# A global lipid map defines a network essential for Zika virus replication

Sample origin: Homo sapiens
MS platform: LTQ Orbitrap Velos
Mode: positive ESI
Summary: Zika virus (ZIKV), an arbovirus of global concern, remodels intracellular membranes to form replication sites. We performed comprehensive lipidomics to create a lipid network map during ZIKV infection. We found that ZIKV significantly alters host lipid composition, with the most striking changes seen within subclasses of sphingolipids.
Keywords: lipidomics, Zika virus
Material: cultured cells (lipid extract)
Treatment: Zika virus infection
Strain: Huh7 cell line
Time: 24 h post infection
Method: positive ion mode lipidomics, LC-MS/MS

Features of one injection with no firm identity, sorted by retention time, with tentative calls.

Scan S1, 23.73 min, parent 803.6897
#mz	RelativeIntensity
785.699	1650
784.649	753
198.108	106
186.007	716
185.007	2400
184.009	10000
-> Best ion formula, uncertain: C46H94N2O6P+. What was isolated is the M+2 isotope of that ion.

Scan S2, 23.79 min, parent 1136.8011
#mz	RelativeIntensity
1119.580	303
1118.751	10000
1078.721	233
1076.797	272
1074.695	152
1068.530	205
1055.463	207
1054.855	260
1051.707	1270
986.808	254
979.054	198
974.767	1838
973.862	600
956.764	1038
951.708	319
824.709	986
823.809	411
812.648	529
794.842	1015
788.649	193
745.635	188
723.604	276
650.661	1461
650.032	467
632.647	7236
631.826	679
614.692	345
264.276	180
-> Best ion formula, uncertain: C60H114NO18+. This scan alone may not settle the call.

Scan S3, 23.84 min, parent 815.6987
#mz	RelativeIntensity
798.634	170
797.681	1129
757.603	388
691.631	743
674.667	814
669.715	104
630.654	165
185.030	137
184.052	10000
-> The ion is C47H96N2O6P+. This scan alone may not settle the call.

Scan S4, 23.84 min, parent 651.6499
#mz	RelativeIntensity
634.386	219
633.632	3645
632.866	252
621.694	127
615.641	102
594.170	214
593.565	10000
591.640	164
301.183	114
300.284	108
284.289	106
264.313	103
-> Reads as inorganic or metal-containing ion.

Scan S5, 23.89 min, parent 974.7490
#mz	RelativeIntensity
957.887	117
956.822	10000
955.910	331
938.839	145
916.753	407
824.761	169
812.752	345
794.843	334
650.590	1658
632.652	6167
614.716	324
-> Best ion formula, uncertain: C54H104NO13+. This scan alone may not settle the call. Some main peaks are unassigned, so the spectrum may be mixed.

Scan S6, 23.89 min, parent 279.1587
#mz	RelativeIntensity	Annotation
262.181	446
247.294	113
202.102	120
149.023	10000	C8H5O3+ (C8H18O lost)
145.816	123
128.953	208
-> C16H23O4+; most likely C16H22O4 as [M+H]+. No structure assigned.
Candidates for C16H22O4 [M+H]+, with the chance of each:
  0.30 Dibutyl phthalate, CCCCOC(=O)c1ccccc1C(=O)OCCCC
  0.11 Diisobutyl phthalate, CC(C)COC(=O)c1ccccc1C(=O)OCC(C)C
  0.07 MEHP, CCCCC(CC)COC(=O)c1ccccc1C(=O)O
  0.05 Octyl hydrogen phthalate, CCCCCCCCOC(=O)c1ccccc1C(=O)O
  0.47 something else

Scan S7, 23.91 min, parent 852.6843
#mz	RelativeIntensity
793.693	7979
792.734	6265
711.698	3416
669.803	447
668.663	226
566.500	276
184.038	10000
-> Best ion formula, uncertain: C50H95NO7P+. This scan alone may not settle the call.

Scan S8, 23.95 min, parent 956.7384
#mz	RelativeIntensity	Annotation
632.635	688	C42H82NO2+
616.639	718	C42H82NO+
614.624	394
602.624	242
368.389	268
292.300	108
282.279	1357	C18H36NO+
266.284	121
264.269	10000	C18H34N+
252.269	1395	C17H34N+
-> Tentatively the lipid Hex2Cer 42:1;O2 (C54H103NO13, [M+H-H2O]+).

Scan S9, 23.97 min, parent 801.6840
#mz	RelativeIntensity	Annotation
783.723	2637
759.564	185
741.390	203
660.698	415
639.798	127
549.394	121
184.000	10000	C3H7NO6P+
-> Likely the lipid PE-Cer 44:1;O2 (C46H93N2O6P, [M+H]+). This scan alone may not settle the call.

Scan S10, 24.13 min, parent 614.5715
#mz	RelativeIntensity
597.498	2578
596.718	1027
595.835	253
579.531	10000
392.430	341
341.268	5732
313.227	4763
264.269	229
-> The ion is C37H76NO5+.

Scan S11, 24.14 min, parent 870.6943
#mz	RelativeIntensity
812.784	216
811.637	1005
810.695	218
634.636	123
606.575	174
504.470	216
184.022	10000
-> Best ion formula, uncertain: C50H97NO8P+.

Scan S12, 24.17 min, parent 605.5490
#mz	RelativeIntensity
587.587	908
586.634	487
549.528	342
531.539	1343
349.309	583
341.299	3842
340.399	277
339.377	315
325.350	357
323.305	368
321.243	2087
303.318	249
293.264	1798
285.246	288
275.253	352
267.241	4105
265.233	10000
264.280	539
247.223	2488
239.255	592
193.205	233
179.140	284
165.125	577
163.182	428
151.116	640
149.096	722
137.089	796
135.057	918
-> Best ion formula, uncertain: C39H73O4+. This scan alone may not settle the call.

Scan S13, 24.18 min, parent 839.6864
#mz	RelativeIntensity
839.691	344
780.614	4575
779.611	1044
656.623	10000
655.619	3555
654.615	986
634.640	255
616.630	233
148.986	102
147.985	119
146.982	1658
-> Tentatively the lipid SM 42:1;O2 (C47H95N2O6P, [M+Na]+). What was isolated is the M+2 isotope of that ion.

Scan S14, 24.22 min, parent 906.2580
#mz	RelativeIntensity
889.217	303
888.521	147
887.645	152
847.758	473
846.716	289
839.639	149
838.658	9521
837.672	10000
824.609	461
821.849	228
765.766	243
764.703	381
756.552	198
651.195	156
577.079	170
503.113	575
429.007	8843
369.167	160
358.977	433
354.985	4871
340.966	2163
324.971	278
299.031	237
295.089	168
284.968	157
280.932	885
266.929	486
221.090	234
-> Reads as siloxane background ion. This scan alone may not settle the call.

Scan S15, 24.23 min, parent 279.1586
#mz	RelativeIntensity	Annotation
262.180	516
189.992	123
168.091	151
149.023	10000	C8H5O3+ (C8H18O lost)
146.977	132
142.950	114
104.015	130
95.069	120
-> C16H23O4+; most likely C16H22O4 as [M+H]+. No structure assigned.
Candidates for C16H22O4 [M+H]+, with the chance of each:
  0.29 Diisobutyl phthalate, CC(C)COC(=O)c1ccccc1C(=O)OCC(C)C
  0.08 Dibutyl phthalate, CCCCOC(=O)c1ccccc1C(=O)OCCCC
  0.06 Octyl hydrogen phthalate, CCCCCCCCOC(=O)c1ccccc1C(=O)O
  0.05 MEHP, CCCCC(CC)COC(=O)c1ccccc1C(=O)O
  0.52 something else

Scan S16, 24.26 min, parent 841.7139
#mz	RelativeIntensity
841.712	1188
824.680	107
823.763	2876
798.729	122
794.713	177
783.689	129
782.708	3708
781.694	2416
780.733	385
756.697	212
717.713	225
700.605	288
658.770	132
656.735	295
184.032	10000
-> Best ion formula, uncertain: C49H98N2O6P+. This scan alone may not settle the call.

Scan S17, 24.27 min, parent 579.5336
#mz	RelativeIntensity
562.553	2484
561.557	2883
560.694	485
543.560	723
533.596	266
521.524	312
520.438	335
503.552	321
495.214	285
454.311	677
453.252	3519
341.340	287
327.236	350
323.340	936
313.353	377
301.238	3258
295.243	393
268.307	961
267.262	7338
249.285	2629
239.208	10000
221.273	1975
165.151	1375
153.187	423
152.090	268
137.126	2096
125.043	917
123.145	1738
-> The ion is C37H71O4+. This scan alone may not settle the call.

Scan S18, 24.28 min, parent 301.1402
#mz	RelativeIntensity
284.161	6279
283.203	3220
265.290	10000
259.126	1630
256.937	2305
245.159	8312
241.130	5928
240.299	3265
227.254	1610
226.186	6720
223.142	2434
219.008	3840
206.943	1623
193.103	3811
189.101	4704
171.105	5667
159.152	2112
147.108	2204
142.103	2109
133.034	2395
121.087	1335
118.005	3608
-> The ion is C16H22NaO4+. This ion alone may not settle the call.

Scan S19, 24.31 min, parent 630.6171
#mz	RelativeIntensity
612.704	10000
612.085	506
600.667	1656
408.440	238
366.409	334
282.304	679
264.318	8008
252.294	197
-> The ion is C42H80NO2+. This scan alone may not settle the call. Some main peaks are unassigned, so the spectrum may be mixed.
